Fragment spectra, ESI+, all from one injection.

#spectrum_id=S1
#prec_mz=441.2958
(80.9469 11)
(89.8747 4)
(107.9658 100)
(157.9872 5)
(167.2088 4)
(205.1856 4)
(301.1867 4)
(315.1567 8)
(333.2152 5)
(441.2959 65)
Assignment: Best ion formula, uncertain: C26H42NaO4+. Some main peaks are unassigned, so the spectrum may be mixed. Retention 716 s.

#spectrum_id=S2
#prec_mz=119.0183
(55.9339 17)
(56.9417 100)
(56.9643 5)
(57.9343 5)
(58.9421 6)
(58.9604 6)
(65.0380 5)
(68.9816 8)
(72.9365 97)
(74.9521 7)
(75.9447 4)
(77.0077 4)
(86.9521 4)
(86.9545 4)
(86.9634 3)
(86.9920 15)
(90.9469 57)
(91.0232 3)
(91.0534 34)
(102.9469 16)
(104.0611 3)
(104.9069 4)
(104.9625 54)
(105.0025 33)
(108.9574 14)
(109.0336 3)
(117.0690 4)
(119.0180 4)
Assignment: Reads as inorganic or metal-containing ion. Estimated probability 0.80. Retention 720 s.

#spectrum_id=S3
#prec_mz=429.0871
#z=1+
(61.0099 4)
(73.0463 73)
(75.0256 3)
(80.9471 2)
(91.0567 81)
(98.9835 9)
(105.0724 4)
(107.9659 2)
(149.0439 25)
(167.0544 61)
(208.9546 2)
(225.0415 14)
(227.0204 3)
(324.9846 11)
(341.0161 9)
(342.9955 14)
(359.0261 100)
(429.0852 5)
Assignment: Reads as siloxane background ion. Estimated probability 0.95. Retention 716 s.

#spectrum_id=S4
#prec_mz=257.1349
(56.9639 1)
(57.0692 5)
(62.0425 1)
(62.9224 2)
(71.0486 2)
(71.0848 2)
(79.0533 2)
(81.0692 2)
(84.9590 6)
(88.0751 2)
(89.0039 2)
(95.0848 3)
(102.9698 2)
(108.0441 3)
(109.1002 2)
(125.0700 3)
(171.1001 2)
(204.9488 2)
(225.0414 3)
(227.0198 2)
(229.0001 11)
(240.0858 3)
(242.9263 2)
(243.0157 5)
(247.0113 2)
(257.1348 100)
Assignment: Low-mass fragments fit 171.1001 C9H15O3+, 125.0700 C6H9N2O+, 95.0848 C7H11+, 88.0751 C4H10NO+, 81.0692 C6H9+, 79.0533 C6H7+, 71.0848 C5H11+, 71.0486 C4H7O+, 57.0692 C4H9+. Retention 714 s.

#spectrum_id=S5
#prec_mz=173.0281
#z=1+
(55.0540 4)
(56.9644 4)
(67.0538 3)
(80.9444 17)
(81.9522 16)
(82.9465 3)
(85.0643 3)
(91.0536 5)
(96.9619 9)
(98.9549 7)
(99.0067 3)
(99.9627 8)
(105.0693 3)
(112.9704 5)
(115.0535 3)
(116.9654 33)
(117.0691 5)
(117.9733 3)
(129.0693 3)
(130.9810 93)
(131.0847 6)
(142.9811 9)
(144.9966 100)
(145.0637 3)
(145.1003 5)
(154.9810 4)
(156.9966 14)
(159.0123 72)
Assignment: Reads as inorganic or metal-containing ion. This scan alone may not settle the call. Estimated probability 0.78. Retention 719 s.

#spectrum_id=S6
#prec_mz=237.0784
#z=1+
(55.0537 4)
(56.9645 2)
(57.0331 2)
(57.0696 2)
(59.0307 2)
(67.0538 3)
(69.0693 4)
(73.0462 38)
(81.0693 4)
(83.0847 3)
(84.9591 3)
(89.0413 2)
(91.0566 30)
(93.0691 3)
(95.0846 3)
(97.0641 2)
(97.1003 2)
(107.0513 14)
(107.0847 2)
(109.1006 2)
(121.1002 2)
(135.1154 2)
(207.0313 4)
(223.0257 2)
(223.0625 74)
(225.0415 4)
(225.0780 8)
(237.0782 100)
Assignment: Reads as siloxane background ion. Estimated probability 0.95. Retention 718 s.

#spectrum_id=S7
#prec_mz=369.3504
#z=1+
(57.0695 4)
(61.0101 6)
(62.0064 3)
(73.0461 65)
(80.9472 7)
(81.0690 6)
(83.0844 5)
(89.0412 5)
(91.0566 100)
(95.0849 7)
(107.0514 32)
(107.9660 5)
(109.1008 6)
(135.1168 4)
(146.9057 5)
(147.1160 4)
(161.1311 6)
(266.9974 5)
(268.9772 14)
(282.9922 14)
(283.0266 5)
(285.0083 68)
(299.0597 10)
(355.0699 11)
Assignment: Reads as siloxane background ion. Estimated probability 0.95. Retention 720 s.

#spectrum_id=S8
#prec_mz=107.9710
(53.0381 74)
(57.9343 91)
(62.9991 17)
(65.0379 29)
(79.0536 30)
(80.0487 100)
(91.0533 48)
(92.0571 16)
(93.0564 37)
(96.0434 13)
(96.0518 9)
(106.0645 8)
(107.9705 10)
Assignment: Unknown. Retention 720 s.

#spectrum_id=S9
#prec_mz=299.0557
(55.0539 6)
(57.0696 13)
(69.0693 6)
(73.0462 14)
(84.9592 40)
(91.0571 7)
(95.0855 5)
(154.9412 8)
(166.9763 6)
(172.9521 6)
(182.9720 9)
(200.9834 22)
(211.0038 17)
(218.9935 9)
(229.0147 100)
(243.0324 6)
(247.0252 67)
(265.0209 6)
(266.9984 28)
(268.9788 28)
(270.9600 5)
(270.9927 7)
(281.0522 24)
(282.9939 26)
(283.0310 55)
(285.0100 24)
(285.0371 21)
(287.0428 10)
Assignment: Low-mass fragments fit 95.0855 C7H11+, 69.0693 C5H9+, 57.0696 C4H9+, 55.0539 C4H7+. Retention 719 s.

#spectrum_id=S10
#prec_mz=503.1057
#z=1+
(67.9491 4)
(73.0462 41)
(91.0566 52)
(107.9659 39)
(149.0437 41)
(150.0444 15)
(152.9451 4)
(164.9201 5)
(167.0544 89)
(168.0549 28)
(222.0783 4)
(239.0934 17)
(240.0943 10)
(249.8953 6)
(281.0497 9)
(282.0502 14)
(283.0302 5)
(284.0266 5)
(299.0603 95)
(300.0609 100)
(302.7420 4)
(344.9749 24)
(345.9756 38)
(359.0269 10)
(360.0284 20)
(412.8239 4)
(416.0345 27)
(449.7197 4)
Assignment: Reads as siloxane background ion. Estimated probability 0.95. Retention 715 s.

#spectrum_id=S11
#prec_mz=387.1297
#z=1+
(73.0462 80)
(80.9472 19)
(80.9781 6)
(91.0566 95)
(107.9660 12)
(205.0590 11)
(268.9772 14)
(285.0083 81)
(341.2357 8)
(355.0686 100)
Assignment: Reads as siloxane background ion. Estimated probability 0.95. Retention 719 s.

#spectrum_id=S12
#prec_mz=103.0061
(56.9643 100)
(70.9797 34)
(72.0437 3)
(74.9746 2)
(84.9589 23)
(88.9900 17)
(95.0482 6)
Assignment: Reads as inorganic or metal-containing ion. Estimated probability 0.80. Retention 714 s.

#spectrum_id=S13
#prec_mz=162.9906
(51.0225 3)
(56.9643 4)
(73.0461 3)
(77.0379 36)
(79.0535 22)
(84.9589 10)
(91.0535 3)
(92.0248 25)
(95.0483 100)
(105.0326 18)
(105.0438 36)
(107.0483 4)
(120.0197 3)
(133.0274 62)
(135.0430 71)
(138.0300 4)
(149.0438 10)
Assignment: Probably not a sample metabolite as such: calcium adduct ion, CaC3H7O5+. Estimated probability 0.51. Retention 720 s.

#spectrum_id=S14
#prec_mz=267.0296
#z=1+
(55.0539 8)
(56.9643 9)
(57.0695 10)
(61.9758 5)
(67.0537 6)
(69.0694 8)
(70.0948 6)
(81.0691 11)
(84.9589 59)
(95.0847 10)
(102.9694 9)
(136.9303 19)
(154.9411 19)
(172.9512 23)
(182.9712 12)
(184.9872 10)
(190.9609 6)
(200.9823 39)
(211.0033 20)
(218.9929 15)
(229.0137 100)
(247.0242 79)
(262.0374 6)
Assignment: Reads as metal adduct ion. Estimated probability 0.58. Retention 718 s.

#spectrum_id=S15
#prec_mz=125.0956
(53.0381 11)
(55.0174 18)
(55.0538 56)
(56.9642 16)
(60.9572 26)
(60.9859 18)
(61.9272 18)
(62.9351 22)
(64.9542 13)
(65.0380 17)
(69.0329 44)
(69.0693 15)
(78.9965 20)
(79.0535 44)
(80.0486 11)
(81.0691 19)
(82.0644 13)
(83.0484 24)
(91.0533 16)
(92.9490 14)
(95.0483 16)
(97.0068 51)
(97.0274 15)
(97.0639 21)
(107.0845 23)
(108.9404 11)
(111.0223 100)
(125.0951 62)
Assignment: C8H13O+; most likely C8H12O as [M+H]+. No structure assigned. Retention 719 s.

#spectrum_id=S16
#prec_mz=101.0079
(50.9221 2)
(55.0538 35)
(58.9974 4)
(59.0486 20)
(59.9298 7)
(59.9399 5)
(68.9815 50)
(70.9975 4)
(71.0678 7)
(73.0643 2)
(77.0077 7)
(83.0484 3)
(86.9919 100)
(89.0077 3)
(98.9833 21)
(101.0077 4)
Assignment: Probably not a sample metabolite as such: magnesium adduct ion, MgC2H5O3+. Estimated probability 0.97. Retention 719 s.

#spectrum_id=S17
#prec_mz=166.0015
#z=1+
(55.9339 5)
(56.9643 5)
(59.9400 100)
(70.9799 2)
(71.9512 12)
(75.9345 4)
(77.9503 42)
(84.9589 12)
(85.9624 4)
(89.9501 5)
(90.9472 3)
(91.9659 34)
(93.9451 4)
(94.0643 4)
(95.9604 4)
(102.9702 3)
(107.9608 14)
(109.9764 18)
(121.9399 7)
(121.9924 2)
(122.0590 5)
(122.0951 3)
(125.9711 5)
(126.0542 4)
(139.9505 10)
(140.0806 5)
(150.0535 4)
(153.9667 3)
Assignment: Reads as inorganic or metal-containing ion. Estimated probability 0.80. Retention 720 s.

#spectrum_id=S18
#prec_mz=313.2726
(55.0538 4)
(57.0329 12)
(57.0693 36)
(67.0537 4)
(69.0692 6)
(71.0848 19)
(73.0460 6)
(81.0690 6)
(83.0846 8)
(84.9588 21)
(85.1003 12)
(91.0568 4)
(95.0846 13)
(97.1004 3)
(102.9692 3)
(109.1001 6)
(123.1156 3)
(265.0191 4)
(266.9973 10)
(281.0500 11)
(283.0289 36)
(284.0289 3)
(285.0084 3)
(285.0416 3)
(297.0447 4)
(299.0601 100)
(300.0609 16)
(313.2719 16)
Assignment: Low-mass fragments fit 109.1001 C8H13+, 95.0846 C7H11+, 85.1003 C6H13+, 83.0846 C6H11+, 81.0690 C6H9+, 71.0848 C5H11+, 69.0692 C5H9+, 57.0693 C4H9+, 57.0329 C3H5O+. Retention 719 s.

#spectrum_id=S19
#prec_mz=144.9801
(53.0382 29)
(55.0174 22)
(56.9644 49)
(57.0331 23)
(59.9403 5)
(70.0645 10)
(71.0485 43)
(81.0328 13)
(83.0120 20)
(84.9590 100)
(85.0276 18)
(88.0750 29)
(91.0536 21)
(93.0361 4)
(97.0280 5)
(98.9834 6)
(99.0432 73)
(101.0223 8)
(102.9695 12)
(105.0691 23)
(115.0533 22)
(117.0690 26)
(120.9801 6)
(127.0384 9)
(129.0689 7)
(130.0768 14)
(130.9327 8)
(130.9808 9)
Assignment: Losses from the precursor: C2H2O to 102.9695, C2H4O2 to 84.9590. Low-mass fragments fit 83.0120 C4H3O2+. Retention 720 s.

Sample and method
Acquired on: Orbitrap Fusion Lumos
Sample: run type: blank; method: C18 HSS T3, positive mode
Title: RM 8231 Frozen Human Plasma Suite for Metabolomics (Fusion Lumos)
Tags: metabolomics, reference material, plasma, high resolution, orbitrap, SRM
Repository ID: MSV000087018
